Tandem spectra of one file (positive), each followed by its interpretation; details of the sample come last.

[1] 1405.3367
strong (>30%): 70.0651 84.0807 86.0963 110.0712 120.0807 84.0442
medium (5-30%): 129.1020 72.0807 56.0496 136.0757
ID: Fragments with one fitting formula: 136.0757 C8H10NO+, 129.1020 C6H13N2O+, 120.0807 C8H10N+, 110.0712 C5H8N3+, 86.0963 C5H12N+, 84.0807 C5H10N+, 84.0442 C4H6NO+, 72.0807 C4H10N+, 70.0651 C4H8N+, 56.0496 C3H6N+. Commonly read as 136.0757 (tyrosine immonium), 120.0807 (phenylalanine immonium), 110.0712 (histidine immonium), though other structures fit. Retention time: 4.8 min.

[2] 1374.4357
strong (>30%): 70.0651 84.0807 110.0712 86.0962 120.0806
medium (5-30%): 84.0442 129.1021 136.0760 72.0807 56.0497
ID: Fragments with one fitting formula: 136.0760 C8H10NO+, 129.1021 C6H13N2O+, 120.0806 C8H10N+, 110.0712 C5H8N3+, 86.0962 C5H12N+, 84.0807 C5H10N+, 84.0442 C4H6NO+, 72.0807 C4H10N+, 70.0651 C4H8N+, 56.0497 C3H6N+. Commonly read as 136.0760 (tyrosine immonium), 120.0806 (phenylalanine immonium), 110.0712 (histidine immonium), though other structures fit. Retention time: 4.8 min.

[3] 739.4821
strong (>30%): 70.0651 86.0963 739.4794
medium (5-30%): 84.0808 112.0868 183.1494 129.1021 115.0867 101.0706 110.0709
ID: Fragments with one fitting formula: 129.1021 C6H13N2O+, 115.0867 C5H11N2O+, 112.0868 C5H10N3+, 110.0709 C5H8N3+, 101.0706 C4H9N2O+, 86.0963 C5H12N+, 84.0808 C5H10N+, 70.0651 C4H8N+. Commonly read as 86.0963 (leucine or isoleucine immonium), 84.0808 (lysine or pipecolate immonium), 70.0651 (proline immonium), though other structures fit. Retention time: 4.3 min.

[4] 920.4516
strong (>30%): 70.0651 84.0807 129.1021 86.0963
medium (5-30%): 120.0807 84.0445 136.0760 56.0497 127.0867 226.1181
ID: Fragments with one fitting formula: 136.0760 C8H10NO+, 129.1021 C6H13N2O+, 127.0867 C6H11N2O+, 120.0807 C8H10N+, 86.0963 C5H12N+, 84.0807 C5H10N+, 84.0445 C4H6NO+, 70.0651 C4H8N+, 56.0497 C3H6N+. Commonly read as 120.0807 (phenylalanine immonium), 86.0963 (leucine or isoleucine immonium), 84.0807 (lysine or pipecolate immonium), though other structures fit. Retention time: 4.5 min.

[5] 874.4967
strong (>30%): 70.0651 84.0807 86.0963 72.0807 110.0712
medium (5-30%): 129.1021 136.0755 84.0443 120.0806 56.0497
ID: Fragments with one fitting formula: 136.0755 C8H10NO+, 129.1021 C6H13N2O+, 120.0806 C8H10N+, 110.0712 C5H8N3+, 86.0963 C5H12N+, 84.0807 C5H10N+, 84.0443 C4H6NO+, 72.0807 C4H10N+, 70.0651 C4H8N+, 56.0497 C3H6N+. Commonly read as 136.0755 (tyrosine immonium), 120.0806 (phenylalanine immonium), 110.0712 (histidine immonium), though other structures fit. Retention time: 4.9 min.

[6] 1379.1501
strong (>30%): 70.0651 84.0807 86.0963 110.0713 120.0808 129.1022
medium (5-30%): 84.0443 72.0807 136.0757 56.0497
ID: Fragments with one fitting formula: 136.0757 C8H10NO+, 129.1022 C6H13N2O+, 120.0808 C8H10N+, 110.0713 C5H8N3+, 86.0963 C5H12N+, 84.0807 C5H10N+, 84.0443 C4H6NO+, 72.0807 C4H10N+, 70.0651 C4H8N+, 56.0497 C3H6N+. Commonly read as 136.0757 (tyrosine immonium), 120.0808 (phenylalanine immonium), 110.0713 (histidine immonium), though other structures fit. Retention time: 4.9 min.

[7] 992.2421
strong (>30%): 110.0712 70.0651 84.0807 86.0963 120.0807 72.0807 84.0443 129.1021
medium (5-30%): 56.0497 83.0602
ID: Fragments with one fitting formula: 129.1021 C6H13N2O+, 120.0807 C8H10N+, 110.0712 C5H8N3+, 86.0963 C5H12N+, 84.0807 C5H10N+, 84.0443 C4H6NO+, 83.0602 C4H7N2+, 72.0807 C4H10N+, 70.0651 C4H8N+, 56.0497 C3H6N+. Commonly read as 120.0807 (phenylalanine immonium), 110.0712 (histidine immonium), 86.0963 (leucine or isoleucine immonium), though other structures fit. Retention time: 4.8 min.

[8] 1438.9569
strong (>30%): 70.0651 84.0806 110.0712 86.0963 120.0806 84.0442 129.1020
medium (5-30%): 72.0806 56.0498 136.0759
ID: Fragments with one fitting formula: 136.0759 C8H10NO+, 129.1020 C6H13N2O+, 120.0806 C8H10N+, 110.0712 C5H8N3+, 86.0963 C5H12N+, 84.0806 C5H10N+, 84.0442 C4H6NO+, 72.0806 C4H10N+, 70.0651 C4H8N+, 56.0498 C3H6N+. Commonly read as 120.0806 (phenylalanine immonium), 110.0712 (histidine immonium), 86.0963 (leucine or isoleucine immonium), though other structures fit. Retention time: 4.9 min.

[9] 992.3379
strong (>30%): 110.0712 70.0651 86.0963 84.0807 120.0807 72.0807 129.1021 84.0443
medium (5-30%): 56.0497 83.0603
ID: Fragments with one fitting formula: 129.1021 C6H13N2O+, 120.0807 C8H10N+, 110.0712 C5H8N3+, 86.0963 C5H12N+, 84.0807 C5H10N+, 84.0443 C4H6NO+, 83.0603 C4H7N2+, 72.0807 C4H10N+, 70.0651 C4H8N+, 56.0497 C3H6N+. Commonly read as 120.0807 (phenylalanine immonium), 110.0712 (histidine immonium), 86.0963 (leucine or isoleucine immonium), though other structures fit. Retention time: 4.9 min.

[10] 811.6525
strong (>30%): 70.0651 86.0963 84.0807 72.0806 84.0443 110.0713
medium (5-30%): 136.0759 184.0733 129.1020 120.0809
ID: Fragments with one fitting formula: 136.0759 C8H10NO+, 129.1020 C6H13N2O+, 120.0809 C8H10N+, 110.0713 C5H8N3+, 86.0963 C5H12N+, 84.0807 C5H10N+, 84.0443 C4H6NO+, 72.0806 C4H10N+, 70.0651 C4H8N+. Commonly read as 136.0759 (tyrosine immonium), 120.0809 (phenylalanine immonium), 110.0713 (histidine immonium), though other structures fit. Retention time: 4.8 min.

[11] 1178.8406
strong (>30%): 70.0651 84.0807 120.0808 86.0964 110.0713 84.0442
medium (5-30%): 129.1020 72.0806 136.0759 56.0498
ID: Fragments with one fitting formula: 136.0759 C8H10NO+, 129.1020 C6H13N2O+, 120.0808 C8H10N+, 110.0713 C5H8N3+, 86.0964 C5H12N+, 84.0807 C5H10N+, 84.0442 C4H6NO+, 72.0806 C4H10N+, 70.0651 C4H8N+, 56.0498 C3H6N+. Commonly read as 120.0808 (phenylalanine immonium), 110.0713 (histidine immonium), 86.0964 (leucine or isoleucine immonium), though other structures fit. Retention time: 4.9 min.

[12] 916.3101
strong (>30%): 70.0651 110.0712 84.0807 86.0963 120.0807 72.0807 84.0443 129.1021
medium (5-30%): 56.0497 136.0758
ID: Fragments with one fitting formula: 136.0758 C8H10NO+, 129.1021 C6H13N2O+, 120.0807 C8H10N+, 110.0712 C5H8N3+, 86.0963 C5H12N+, 84.0807 C5H10N+, 84.0443 C4H6NO+, 72.0807 C4H10N+, 70.0651 C4H8N+, 56.0497 C3H6N+. Commonly read as 136.0758 (tyrosine immonium), 120.0807 (phenylalanine immonium), 110.0712 (histidine immonium), though other structures fit. Retention time: 4.9 min.

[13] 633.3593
strong (>30%): 70.0651 [C4H8N+] 120.0806 [C8H10N+]
medium (5-30%): 86.0962 [C5H12N+] 185.0921 [C8H13N2O3+] 167.0811 [C8H11N2O2+] 633.3576 [C31H49N6O8+ (precursor)] 245.1279 [C14H17N2O2+] 217.1328 [C13H17N2O+] 314.1495 [C17H20N3O3+] 72.0806 [C4H10N+]
ID: Ion C31H49N6O8+, likely [M+H]+ of C31H48N6O8; structure open. Retention time: 4.6 min.
Possible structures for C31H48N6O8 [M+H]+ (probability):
CC(C)CC(NC(=O)C(CO)NC(=O)C1CCCN1C(=O)C(N)Cc1ccccc1)C(=O)NC(C(=O)NC(C)C(=O)O)C(C)C (in silico) 0.10
none of these 0.90

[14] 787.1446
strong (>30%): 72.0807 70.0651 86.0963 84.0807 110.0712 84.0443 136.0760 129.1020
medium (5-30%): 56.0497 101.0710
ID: Fragments with one fitting formula: 136.0760 C8H10NO+, 129.1020 C6H13N2O+, 110.0712 C5H8N3+, 101.0710 C4H9N2O+, 86.0963 C5H12N+, 84.0807 C5H10N+, 84.0443 C4H6NO+, 72.0807 C4H10N+, 70.0651 C4H8N+, 56.0497 C3H6N+. Commonly read as 136.0760 (tyrosine immonium), 110.0712 (histidine immonium), 84.0807 (lysine or pipecolate immonium), though other structures fit. Retention time: 4.5 min.

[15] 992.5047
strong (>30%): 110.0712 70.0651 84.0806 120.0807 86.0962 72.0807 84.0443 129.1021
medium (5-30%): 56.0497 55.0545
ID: Fragments with one fitting formula: 129.1021 C6H13N2O+, 120.0807 C8H10N+, 110.0712 C5H8N3+, 86.0962 C5H12N+, 84.0806 C5H10N+, 84.0443 C4H6NO+, 72.0807 C4H10N+, 70.0651 C4H8N+, 56.0497 C3H6N+, 55.0545 C4H7+. Commonly read as 120.0807 (phenylalanine immonium), 110.0712 (histidine immonium), 86.0962 (leucine or isoleucine immonium), though other structures fit. Retention time: 4.8 min.

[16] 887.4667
strong (>30%): 70.0651 [C4H8N+] 129.1022 [C6H13N2O+] 120.0805 [C8H10N+] 84.0808 [C5H10N+]
medium (5-30%): 181.0974 [C9H13N2O2+] 84.0443 [C4H6NO+] 887.4647 [C44H64N8NaO10+ (precursor)] 56.0495 [C3H6N+] 474.2657 199.1069 [C9H15N2O3+]
ID: Ion formula probably C44H64N8NaO10+. Another ion of the same compound would help confirm this. Retention time: 4.5 min.

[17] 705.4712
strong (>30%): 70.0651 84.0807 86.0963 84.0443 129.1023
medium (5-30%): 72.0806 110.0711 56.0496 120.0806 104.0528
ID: Fragments with one fitting formula: 129.1023 C6H13N2O+, 120.0806 C8H10N+, 110.0711 C5H8N3+, 86.0963 C5H12N+, 84.0807 C5H10N+, 84.0443 C4H6NO+, 72.0806 C4H10N+, 70.0651 C4H8N+, 56.0496 C3H6N+. Commonly read as 120.0806 (phenylalanine immonium), 110.0711 (histidine immonium), 86.0963 (leucine or isoleucine immonium), though other structures fit. Retention time: 4.7 min.

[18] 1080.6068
strong (>30%): 70.0651 [C4H8N+] 84.0807 [C5H10N+] 86.0963 [C5H12N+] 120.0808 [C8H10N+] 84.0443 [C4H6NO+]
medium (5-30%): 110.0712 [C5H8N3+] 136.0757 [C8H10NO+] 72.0806 [C4H10N+] 129.1020 [C6H13N2O+] 91.0688
ID: Ion C52H94N3O16S2+, likely [2M+NH4]+ of C26H45NO8S; structure open. Another ion of the same compound would help confirm this. Retention time: 4.8 min.

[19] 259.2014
strong (>30%): 86.0963 [C5H12N+] 146.1174 [C7H16NO2+]
medium (5-30%): 259.2006 [C13H27N2O3+ (precursor)]
weak (<5%): 199.1801
ID: Tentatively Leu-leu-ome, COC(=O)C(CC(C)C)NC(=O)C(N)CC(C)C or a related isomer (C13H26N2O3, [M+H]+). Class: Carboxylic acids and derivatives. Retention time: 4.5 min.
Possible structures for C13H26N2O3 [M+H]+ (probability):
Leu-leu-ome, COC(=O)C(CC(C)C)NC(=O)C(N)CC(C)C 0.52
none of these 0.48

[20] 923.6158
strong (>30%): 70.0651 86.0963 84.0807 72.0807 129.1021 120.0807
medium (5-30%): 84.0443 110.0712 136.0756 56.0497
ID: Fragments with one fitting formula: 136.0756 C8H10NO+, 129.1021 C6H13N2O+, 120.0807 C8H10N+, 110.0712 C5H8N3+, 86.0963 C5H12N+, 84.0807 C5H10N+, 84.0443 C4H6NO+, 72.0807 C4H10N+, 70.0651 C4H8N+, 56.0497 C3H6N+. Commonly read as 136.0756 (tyrosine immonium), 120.0807 (phenylalanine immonium), 110.0712 (histidine immonium), though other structures fit. Retention time: 4.9 min.

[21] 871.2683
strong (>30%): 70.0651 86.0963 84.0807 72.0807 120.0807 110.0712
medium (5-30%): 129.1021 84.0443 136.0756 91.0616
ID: Fragments with one fitting formula: 136.0756 C8H10NO+, 129.1021 C6H13N2O+, 120.0807 C8H10N+, 110.0712 C5H8N3+, 86.0963 C5H12N+, 84.0807 C5H10N+, 84.0443 C4H6NO+, 72.0807 C4H10N+, 70.0651 C4H8N+. Commonly read as 136.0756 (tyrosine immonium), 120.0807 (phenylalanine immonium), 110.0712 (histidine immonium), though other structures fit. Retention time: 4.9 min.

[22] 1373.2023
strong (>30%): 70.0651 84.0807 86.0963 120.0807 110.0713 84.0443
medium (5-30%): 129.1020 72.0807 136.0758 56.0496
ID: Fragments with one fitting formula: 136.0758 C8H10NO+, 129.1020 C6H13N2O+, 120.0807 C8H10N+, 110.0713 C5H8N3+, 86.0963 C5H12N+, 84.0807 C5H10N+, 84.0443 C4H6NO+, 72.0807 C4H10N+, 70.0651 C4H8N+, 56.0496 C3H6N+. Commonly read as 136.0758 (tyrosine immonium), 120.0807 (phenylalanine immonium), 110.0713 (histidine immonium), though other structures fit. Retention time: 4.8 min.

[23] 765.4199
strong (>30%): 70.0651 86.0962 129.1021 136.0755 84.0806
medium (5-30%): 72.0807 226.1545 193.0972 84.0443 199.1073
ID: Fragments with one fitting formula: 136.0755 C8H10NO+, 129.1021 C6H13N2O+, 86.0962 C5H12N+, 84.0806 C5H10N+, 84.0443 C4H6NO+, 72.0807 C4H10N+, 70.0651 C4H8N+. Commonly read as 136.0755 (tyrosine immonium), 86.0962 (leucine or isoleucine immonium), 84.0806 (lysine or pipecolate immonium), though other structures fit. Retention time: 4.5 min.

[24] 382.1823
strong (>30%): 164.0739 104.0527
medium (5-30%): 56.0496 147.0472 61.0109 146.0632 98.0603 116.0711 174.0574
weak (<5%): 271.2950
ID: Fragments with one fitting formula: 98.0603 C5H8NO+, 56.0496 C3H6N+. Tentative formulas, best first: C23H28NO2S+ (81% of fragment height). Retention time: 4.8 min.

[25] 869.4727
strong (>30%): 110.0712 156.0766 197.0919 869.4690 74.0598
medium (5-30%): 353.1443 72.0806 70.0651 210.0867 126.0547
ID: Fragments with one fitting formula: 156.0766 C6H10N3O2+, 126.0547 C6H8NO2+, 110.0712 C5H8N3+, 74.0598 C3H8NO+, 72.0806 C4H10N+, 70.0651 C4H8N+. Commonly read as 110.0712 (histidine immonium), 70.0651 (proline immonium), though other structures fit. Retention time: 4.2 min.

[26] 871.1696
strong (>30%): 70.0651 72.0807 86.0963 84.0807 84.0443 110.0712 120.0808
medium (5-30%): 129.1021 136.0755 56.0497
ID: Fragments with one fitting formula: 136.0755 C8H10NO+, 129.1021 C6H13N2O+, 120.0808 C8H10N+, 110.0712 C5H8N3+, 86.0963 C5H12N+, 84.0807 C5H10N+, 84.0443 C4H6NO+, 72.0807 C4H10N+, 70.0651 C4H8N+, 56.0497 C3H6N+. Commonly read as 136.0755 (tyrosine immonium), 120.0808 (phenylalanine immonium), 110.0712 (histidine immonium), though other structures fit. Retention time: 4.8 min.

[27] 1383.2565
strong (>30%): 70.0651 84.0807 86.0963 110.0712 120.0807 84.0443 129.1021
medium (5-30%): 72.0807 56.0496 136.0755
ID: Fragments with one fitting formula: 136.0755 C8H10NO+, 129.1021 C6H13N2O+, 120.0807 C8H10N+, 110.0712 C5H8N3+, 86.0963 C5H12N+, 84.0807 C5H10N+, 84.0443 C4H6NO+, 72.0807 C4H10N+, 70.0651 C4H8N+, 56.0496 C3H6N+. Commonly read as 136.0755 (tyrosine immonium), 120.0807 (phenylalanine immonium), 110.0712 (histidine immonium), though other structures fit. Retention time: 4.9 min.

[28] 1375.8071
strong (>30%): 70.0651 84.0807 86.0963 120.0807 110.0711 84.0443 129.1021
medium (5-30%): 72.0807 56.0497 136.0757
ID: Fragments with one fitting formula: 136.0757 C8H10NO+, 129.1021 C6H13N2O+, 120.0807 C8H10N+, 110.0711 C5H8N3+, 86.0963 C5H12N+, 84.0807 C5H10N+, 84.0443 C4H6NO+, 72.0807 C4H10N+, 70.0651 C4H8N+, 56.0497 C3H6N+. Commonly read as 136.0757 (tyrosine immonium), 120.0807 (phenylalanine immonium), 110.0711 (histidine immonium), though other structures fit. Retention time: 4.9 min.

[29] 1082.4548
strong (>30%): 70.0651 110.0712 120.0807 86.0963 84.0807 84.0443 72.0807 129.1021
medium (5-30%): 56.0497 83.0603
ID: Fragments with one fitting formula: 129.1021 C6H13N2O+, 120.0807 C8H10N+, 110.0712 C5H8N3+, 86.0963 C5H12N+, 84.0807 C5H10N+, 84.0443 C4H6NO+, 83.0603 C4H7N2+, 72.0807 C4H10N+, 70.0651 C4H8N+, 56.0497 C3H6N+. Commonly read as 120.0807 (phenylalanine immonium), 110.0712 (histidine immonium), 86.0963 (leucine or isoleucine immonium), though other structures fit. Retention time: 4.8 min.

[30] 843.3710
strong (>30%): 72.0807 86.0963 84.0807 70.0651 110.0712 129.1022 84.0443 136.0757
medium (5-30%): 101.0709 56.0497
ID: Fragments with one fitting formula: 136.0757 C8H10NO+, 129.1022 C6H13N2O+, 110.0712 C5H8N3+, 101.0709 C4H9N2O+, 86.0963 C5H12N+, 84.0807 C5H10N+, 84.0443 C4H6NO+, 72.0807 C4H10N+, 70.0651 C4H8N+, 56.0497 C3H6N+. Commonly read as 136.0757 (tyrosine immonium), 110.0712 (histidine immonium), 86.0963 (leucine or isoleucine immonium), though other structures fit. Retention time: 4.5 min.

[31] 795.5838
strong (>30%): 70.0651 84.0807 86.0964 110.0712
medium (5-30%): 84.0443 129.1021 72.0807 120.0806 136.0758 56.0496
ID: Fragments with one fitting formula: 136.0758 C8H10NO+, 129.1021 C6H13N2O+, 120.0806 C8H10N+, 110.0712 C5H8N3+, 86.0964 C5H12N+, 84.0807 C5H10N+, 84.0443 C4H6NO+, 72.0807 C4H10N+, 70.0651 C4H8N+, 56.0496 C3H6N+. Commonly read as 120.0806 (phenylalanine immonium), 110.0712 (histidine immonium), 86.0964 (leucine or isoleucine immonium), though other structures fit. Retention time: 4.9 min.

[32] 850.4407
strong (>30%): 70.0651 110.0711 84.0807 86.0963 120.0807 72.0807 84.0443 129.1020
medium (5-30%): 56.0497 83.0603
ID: Fragments with one fitting formula: 129.1020 C6H13N2O+, 120.0807 C8H10N+, 110.0711 C5H8N3+, 86.0963 C5H12N+, 84.0807 C5H10N+, 84.0443 C4H6NO+, 83.0603 C4H7N2+, 72.0807 C4H10N+, 70.0651 C4H8N+, 56.0497 C3H6N+. Commonly read as 120.0807 (phenylalanine immonium), 110.0711 (histidine immonium), 86.0963 (leucine or isoleucine immonium), though other structures fit. Retention time: 4.9 min.

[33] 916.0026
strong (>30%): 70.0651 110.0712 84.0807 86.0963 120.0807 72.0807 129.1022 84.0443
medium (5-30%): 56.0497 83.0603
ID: Fragments with one fitting formula: 129.1022 C6H13N2O+, 120.0807 C8H10N+, 110.0712 C5H8N3+, 86.0963 C5H12N+, 84.0807 C5H10N+, 84.0443 C4H6NO+, 83.0603 C4H7N2+, 72.0807 C4H10N+, 70.0651 C4H8N+, 56.0497 C3H6N+. Commonly read as 120.0807 (phenylalanine immonium), 110.0712 (histidine immonium), 86.0963 (leucine or isoleucine immonium), though other structures fit. Retention time: 4.9 min.

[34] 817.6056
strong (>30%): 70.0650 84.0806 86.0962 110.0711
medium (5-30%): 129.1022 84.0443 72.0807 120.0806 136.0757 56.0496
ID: Fragments with one fitting formula: 136.0757 C8H10NO+, 129.1022 C6H13N2O+, 120.0806 C8H10N+, 110.0711 C5H8N3+, 86.0962 C5H12N+, 84.0806 C5H10N+, 84.0443 C4H6NO+, 72.0807 C4H10N+, 70.0650 C4H8N+, 56.0496 C3H6N+. Commonly read as 120.0806 (phenylalanine immonium), 110.0711 (histidine immonium), 86.0962 (leucine or isoleucine immonium), though other structures fit. Retention time: 4.9 min.

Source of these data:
Organism: Mus musculus
Mass spectrometer: Q Exactive
Material: kidney
Extract: 70% methanol
Genotype: Baat knockout
Project: BAAT knockout mouse metabolome
